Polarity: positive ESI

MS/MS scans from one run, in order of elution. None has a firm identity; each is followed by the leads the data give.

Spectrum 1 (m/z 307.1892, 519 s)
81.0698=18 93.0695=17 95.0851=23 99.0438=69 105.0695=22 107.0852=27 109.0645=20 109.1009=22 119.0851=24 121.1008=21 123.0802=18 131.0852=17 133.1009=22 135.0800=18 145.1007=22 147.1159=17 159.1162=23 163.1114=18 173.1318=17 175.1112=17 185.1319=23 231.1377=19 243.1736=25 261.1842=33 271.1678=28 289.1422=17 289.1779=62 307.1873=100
Mass differences fit H2O to 289.1779, 2 H2O to 271.1678, CH2O2 to 261.1842, CH2O2 + H2O to 243.1736. Low-mass fragments fit 173.1318 C13H17+, 163.1114 C11H15O+, 159.1162 C12H15+, 147.1159 C11H15+, 135.0800 C9H11O+, 131.0852 C10H11+, 123.0802 C8H11O+, 119.0851 C9H11+, 109.1009 C8H13+, 109.0645 C7H9O+, 107.0852 C8H11+, 105.0695 C8H9+, 99.0438 C5H7O2+, 95.0851 C7H11+, 93.0695 C7H9+, 81.0698 C6H9+.

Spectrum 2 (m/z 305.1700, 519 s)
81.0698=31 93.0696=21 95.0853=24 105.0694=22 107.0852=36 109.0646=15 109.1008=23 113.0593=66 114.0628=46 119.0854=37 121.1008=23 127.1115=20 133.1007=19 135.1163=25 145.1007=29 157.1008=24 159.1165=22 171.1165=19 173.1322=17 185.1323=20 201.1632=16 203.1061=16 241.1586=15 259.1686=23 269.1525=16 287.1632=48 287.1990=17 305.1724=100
Low-mass fragments fit 135.1163 C10H15+, 127.1115 C8H15O+, 119.0854 C9H11+, 113.0593 C6H9O2+, 109.1008 C8H13+, 109.0646 C7H9O+, 107.0852 C8H11+, 105.0694 C8H9+, 95.0853 C7H11+, 93.0696 C7H9+, 81.0698 C6H9+.

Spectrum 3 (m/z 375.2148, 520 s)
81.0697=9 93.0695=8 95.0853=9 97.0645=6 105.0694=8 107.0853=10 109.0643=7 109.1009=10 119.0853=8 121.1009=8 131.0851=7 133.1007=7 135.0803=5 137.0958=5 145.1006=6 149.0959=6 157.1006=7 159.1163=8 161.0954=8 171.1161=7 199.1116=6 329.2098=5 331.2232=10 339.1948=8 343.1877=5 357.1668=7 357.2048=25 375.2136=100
Ion formula C22H31O5+; adduct and structure open. This scan alone may not settle the call. Estimated probability 0.97.
Peak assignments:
  375.2136: C22H31O5+ (precursor)
  357.2048: C22H29O4+ (loss of H2O)
  339.1948: C22H27O3+ (loss of 2 H2O)
  329.2098: C21H29O3+ (loss of CH2O2)
  199.1116: C14H15O+
  171.1161: C13H15+
  161.0954: C11H13O+
  159.1163: C12H15+
  157.1006: C12H13+
  149.0959: C10H13O+
  137.0958: C9H13O+
  135.0803: C9H11O+
  131.0851: C10H11+
  119.0853: C9H11+
  109.1009: C8H13+
  109.0643: C7H9O+
  107.0853: C8H11+
  105.0694: C8H9+
  97.0645: C6H9O+
  95.0853: C7H11+
  93.0695: C7H9+
  81.0697: C6H9+

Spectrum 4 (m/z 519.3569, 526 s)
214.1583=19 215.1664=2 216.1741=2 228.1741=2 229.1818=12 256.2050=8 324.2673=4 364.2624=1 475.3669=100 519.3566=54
Ion C33H47N2O3+, likely [M+H]+ of C33H46N2O3; structure open. Estimated probability 0.73.
Peak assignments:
  519.3566: C33H47N2O3+ (precursor)
  475.3669: C32H47N2O+ (loss of CO2)
  256.2050: C18H26N+
  229.1818: C16H23N+•
  214.1583: C15H20N+

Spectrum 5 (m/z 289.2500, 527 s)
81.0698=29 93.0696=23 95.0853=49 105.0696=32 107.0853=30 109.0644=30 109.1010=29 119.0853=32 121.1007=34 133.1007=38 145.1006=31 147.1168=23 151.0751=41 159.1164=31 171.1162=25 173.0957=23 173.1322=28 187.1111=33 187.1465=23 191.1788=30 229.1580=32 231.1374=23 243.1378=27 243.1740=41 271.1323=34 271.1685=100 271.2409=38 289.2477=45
Low-mass fragments fit 109.1010 C8H13+, 95.0853 C7H11+, 81.0698 C6H9+.

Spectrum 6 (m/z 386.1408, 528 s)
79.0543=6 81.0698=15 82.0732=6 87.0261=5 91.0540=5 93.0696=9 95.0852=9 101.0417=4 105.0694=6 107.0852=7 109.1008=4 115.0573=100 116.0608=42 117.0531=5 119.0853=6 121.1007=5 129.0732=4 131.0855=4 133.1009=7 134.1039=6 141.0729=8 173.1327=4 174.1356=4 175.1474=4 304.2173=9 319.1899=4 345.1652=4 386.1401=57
Low-mass fragments fit 119.0853 C9H11+, 107.0852 C8H11+, 105.0694 C8H9+, 95.0852 C7H11+, 93.0696 C7H9+, 91.0540 C7H7+, 81.0698 C6H9+, 79.0543 C6H7+.

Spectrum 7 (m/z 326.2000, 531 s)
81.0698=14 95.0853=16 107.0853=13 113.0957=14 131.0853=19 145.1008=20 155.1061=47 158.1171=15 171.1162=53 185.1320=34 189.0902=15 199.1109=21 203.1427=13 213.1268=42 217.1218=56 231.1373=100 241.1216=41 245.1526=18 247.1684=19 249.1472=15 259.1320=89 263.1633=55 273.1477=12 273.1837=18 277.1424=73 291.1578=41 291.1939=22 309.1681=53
Likely calcium adduct ion: CaC16H32NO3+. Estimated probability 0.65.

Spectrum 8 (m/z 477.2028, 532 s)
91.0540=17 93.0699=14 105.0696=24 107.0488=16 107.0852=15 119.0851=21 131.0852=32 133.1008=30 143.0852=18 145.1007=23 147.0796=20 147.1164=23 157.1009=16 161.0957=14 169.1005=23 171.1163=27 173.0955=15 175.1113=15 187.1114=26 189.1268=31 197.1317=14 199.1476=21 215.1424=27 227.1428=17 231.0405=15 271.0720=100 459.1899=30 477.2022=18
Low-mass fragments fit 171.1163 C13H15+, 169.1005 C13H13+, 157.1009 C12H13+, 147.1164 C11H15+, 147.0796 C10H11O+, 143.0852 C11H11+, 131.0852 C10H11+, 119.0851 C9H11+, 107.0852 C8H11+, 107.0488 C7H7O+, 105.0696 C8H9+, 93.0699 C7H9+, 91.0540 C7H7+. Commonly read as 91.0540 (benzyl or tropylium), though other structures fit. Candidate ion formulas, none certain: C30H30NaO4+ (95% of fragment height).

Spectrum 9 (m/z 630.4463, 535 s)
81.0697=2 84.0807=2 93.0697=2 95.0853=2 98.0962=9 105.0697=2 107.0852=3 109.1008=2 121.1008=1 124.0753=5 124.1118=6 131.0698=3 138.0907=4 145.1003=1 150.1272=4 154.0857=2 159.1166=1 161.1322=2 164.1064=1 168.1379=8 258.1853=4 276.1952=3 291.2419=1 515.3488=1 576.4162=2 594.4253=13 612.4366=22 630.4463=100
Ion C36H60N3O6+, likely [M+H]+ of C36H59N3O6; structure open. Estimated probability 0.87.
Peak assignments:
  630.4463: C36H60N3O6+ (precursor)
  612.4366: C36H58N3O5+ (loss of H2O)
  594.4253: C36H56N3O4+ (loss of 2 H2O)
  576.4162: C36H54N3O3+ (loss of 3 H2O)
  291.2419: C18H31N2O+
  276.1952: C17H26NO2+
  258.1853: C17H24NO+
  168.1379: C10H18NO+
  164.1064: C10H14NO+
  161.1322: C12H17+
  159.1166: C12H15+
  154.0857: C8H12NO2+
  150.1272: C10H16N+
  138.0907: C8H12NO+
  131.0698: C6H11O3+
  124.1118: C8H14N+
  124.0753: C7H10NO+
  109.1008: C8H13+
  107.0852: C8H11+
  105.0697: C8H9+
  98.0962: C6H12N+
  95.0853: C7H11+
  93.0697: C7H9+
  84.0807: C5H10N+
  81.0697: C6H9+

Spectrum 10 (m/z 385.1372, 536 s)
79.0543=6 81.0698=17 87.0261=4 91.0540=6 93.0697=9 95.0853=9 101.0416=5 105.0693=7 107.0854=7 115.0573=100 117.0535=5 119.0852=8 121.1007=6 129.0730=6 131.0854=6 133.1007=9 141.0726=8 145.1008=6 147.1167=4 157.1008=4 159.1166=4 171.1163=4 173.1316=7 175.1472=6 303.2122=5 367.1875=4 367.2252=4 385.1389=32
Low-mass fragments fit 173.1316 C13H17+, 131.0854 C10H11+, 119.0852 C9H11+, 107.0854 C8H11+, 105.0693 C8H9+, 95.0853 C7H11+, 93.0697 C7H9+, 91.0540 C7H7+, 81.0698 C6H9+, 79.0543 C6H7+.

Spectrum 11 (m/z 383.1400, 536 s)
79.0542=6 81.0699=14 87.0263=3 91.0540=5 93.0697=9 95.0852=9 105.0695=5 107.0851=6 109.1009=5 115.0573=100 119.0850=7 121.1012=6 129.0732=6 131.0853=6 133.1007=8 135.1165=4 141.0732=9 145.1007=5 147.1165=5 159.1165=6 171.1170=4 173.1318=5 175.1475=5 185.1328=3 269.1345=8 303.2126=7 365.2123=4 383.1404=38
Low-mass fragments fit 173.1318 C13H17+, 159.1165 C12H15+, 131.0853 C10H11+, 119.0850 C9H11+, 107.0851 C8H11+, 105.0695 C8H9+, 95.0852 C7H11+, 93.0697 C7H9+, 81.0699 C6H9+, 79.0542 C6H7+.

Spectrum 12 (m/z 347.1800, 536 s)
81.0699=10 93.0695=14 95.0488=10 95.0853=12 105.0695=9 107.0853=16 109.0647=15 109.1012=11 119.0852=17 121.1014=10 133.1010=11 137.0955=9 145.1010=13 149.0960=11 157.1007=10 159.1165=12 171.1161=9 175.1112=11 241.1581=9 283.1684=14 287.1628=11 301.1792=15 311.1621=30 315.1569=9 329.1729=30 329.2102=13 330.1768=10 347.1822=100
Low-mass fragments fit 171.1161 C13H15+, 159.1165 C12H15+, 157.1007 C12H13+, 149.0960 C10H13O+, 137.0955 C9H13O+, 119.0852 C9H11+, 109.1012 C8H13+, 109.0647 C7H9O+, 107.0853 C8H11+, 105.0695 C8H9+, 95.0853 C7H11+, 95.0488 C6H7O+, 93.0695 C7H9+, 81.0699 C6H9+.

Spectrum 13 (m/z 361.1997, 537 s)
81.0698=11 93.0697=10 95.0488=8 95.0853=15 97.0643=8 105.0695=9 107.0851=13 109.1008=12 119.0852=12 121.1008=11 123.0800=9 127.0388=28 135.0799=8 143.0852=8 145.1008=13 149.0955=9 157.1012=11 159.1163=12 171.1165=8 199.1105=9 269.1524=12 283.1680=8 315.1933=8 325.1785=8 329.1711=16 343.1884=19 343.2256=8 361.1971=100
Mass differences fit H2O to 343.1884, 2 H2O to 325.1785, CH2O2 to 315.1933. Low-mass fragments fit 171.1165 C13H15+, 159.1163 C12H15+, 157.1012 C12H13+, 149.0955 C10H13O+, 143.0852 C11H11+, 135.0799 C9H11O+, 127.0388 C6H7O3+, 123.0800 C8H11O+, 119.0852 C9H11+, 109.1008 C8H13+, 107.0851 C8H11+, 105.0695 C8H9+, 97.0643 C6H9O+, 95.0853 C7H11+, 95.0488 C6H7O+, 93.0697 C7H9+, 81.0698 C6H9+.

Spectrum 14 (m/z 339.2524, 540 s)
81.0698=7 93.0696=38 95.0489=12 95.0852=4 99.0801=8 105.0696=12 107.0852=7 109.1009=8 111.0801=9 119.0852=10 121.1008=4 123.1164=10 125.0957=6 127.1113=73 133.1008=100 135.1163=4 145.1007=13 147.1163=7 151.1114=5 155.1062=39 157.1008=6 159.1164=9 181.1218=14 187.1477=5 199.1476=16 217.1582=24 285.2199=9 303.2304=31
Ion C20H35O4+, likely [M+H]+ of C20H34O4; structure open. Estimated probability 0.77.
Peak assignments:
  303.2304: C20H31O2+ (loss of 2 H2O)
  285.2199: C20H29O+ (loss of 3 H2O)
  181.1218: C11H17O2+
  159.1164: C12H15+
  157.1008: C12H13+
  155.1062: C9H15O2+
  151.1114: C10H15O+
  147.1163: C11H15+
  135.1163: C10H15+
  127.1113: C8H15O+
  125.0957: C8H13O+
  123.1164: C9H15+
  119.0852: C9H11+
  111.0801: C7H11O+
  109.1009: C8H13+
  107.0852: C8H11+
  105.0696: C8H9+
  99.0801: C6H11O+
  95.0852: C7H11+
  95.0489: C6H7O+
  93.0696: C7H9+
  81.0698: C6H9+

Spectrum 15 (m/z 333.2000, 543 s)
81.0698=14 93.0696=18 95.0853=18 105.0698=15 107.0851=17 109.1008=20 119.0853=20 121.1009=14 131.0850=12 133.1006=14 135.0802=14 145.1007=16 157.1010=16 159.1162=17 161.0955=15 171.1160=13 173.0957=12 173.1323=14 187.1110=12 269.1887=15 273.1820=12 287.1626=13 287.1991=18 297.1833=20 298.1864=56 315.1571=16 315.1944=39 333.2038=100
Low-mass fragments fit 173.1323 C13H17+, 171.1160 C13H15+, 159.1162 C12H15+, 157.1010 C12H13+, 135.0802 C9H11O+, 131.0850 C10H11+, 119.0853 C9H11+, 109.1008 C8H13+, 107.0851 C8H11+, 105.0698 C8H9+, 95.0853 C7H11+, 93.0696 C7H9+, 81.0698 C6H9+.

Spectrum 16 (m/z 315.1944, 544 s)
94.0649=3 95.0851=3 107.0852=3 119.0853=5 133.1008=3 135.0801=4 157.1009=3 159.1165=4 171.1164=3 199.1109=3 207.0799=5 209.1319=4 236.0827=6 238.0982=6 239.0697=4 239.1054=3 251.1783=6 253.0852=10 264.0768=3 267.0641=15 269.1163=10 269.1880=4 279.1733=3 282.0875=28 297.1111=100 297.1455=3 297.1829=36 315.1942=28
Best ion formula, uncertain: C20H27O3+. This scan alone may not settle the call. Some main peaks are unassigned, so the spectrum may be mixed.

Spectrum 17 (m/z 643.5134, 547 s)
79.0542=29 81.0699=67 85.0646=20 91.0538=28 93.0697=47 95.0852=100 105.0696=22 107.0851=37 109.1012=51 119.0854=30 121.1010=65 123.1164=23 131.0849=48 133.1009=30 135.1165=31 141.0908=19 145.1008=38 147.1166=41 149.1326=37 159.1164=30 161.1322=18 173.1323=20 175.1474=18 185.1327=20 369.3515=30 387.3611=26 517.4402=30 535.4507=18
Low-mass fragments fit 173.1323 C13H17+, 161.1322 C12H17+, 159.1164 C12H15+, 149.1326 C11H17+, 147.1166 C11H15+, 141.0908 C8H13O2+, 135.1165 C10H15+, 131.0849 C10H11+, 123.1164 C9H15+, 119.0854 C9H11+, 109.1012 C8H13+, 107.0851 C8H11+, 105.0696 C8H9+, 95.0852 C7H11+, 93.0697 C7H9+, 91.0538 C7H7+, 85.0646 C5H9O+, 81.0699 C6H9+, 79.0542 C6H7+. Commonly read as 91.0538 (benzyl or tropylium), though other structures fit. Candidate ion formulas, none certain: C38H67N4O4+ (100% of fragment height).

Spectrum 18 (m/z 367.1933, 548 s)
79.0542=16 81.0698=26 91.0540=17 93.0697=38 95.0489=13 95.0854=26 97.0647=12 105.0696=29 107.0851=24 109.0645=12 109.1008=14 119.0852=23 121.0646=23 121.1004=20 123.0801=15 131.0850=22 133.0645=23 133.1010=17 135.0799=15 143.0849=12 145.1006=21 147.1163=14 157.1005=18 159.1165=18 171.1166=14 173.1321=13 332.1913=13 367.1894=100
Candidate ion formulas, none certain: C20H31O4S+ (100% of fragment height). Top candidate: [M+H]+ of C20H30O4S. If C20H31O4S+: fragments: 173.1321 C13H17+, 171.1166 C13H15+, 159.1165 C12H15+, 157.1005 C12H13+, 147.1163 C11H15+, 143.0849 C11H11+, 135.0799 C9H11O+, 133.0645 C9H9O+, 131.0850 C10H11+, 123.0801 C8H11O+, 121.0646 C8H9O+, 119.0852 C9H11+, 109.1008 C8H13+, 109.0645 C7H9O+, 107.0851 C8H11+, 105.0696 C8H9+, 97.0647 C6H9O+, 95.0854 C7H11+, 95.0489 C6H7O+, 93.0697 C7H9+, 91.0540 C7H7+, 81.0698 C6H9+, 79.0542 C6H7+.

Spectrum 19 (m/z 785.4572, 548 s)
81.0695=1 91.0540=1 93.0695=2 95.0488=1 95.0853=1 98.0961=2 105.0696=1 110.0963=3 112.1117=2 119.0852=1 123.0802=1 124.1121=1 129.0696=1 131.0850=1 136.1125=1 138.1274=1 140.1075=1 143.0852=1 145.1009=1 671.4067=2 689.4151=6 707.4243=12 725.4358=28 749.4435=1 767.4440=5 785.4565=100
Mass differences fit C2H4O2 to 725.4358. Low-mass fragments fit 112.1117 C7H14N+, 110.0963 C7H12N+, 98.0961 C6H12N+, 93.0695 C7H9+.
